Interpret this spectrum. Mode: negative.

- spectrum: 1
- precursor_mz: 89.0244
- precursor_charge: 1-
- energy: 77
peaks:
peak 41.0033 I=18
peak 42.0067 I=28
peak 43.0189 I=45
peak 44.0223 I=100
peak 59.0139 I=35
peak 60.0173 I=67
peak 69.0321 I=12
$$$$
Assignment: Ion formula C3H5O3-; adduct and structure open. Much of the strong signal is not assigned to this ion. Retention 5.3 min.

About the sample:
Organism or sample type: Mus musculus
Instrument: Thermo orbitrap exploris 240
Treatment: unlabeled BCAA
Genotype: control (empty vector)
Material: differentiated brown adipocytes
Run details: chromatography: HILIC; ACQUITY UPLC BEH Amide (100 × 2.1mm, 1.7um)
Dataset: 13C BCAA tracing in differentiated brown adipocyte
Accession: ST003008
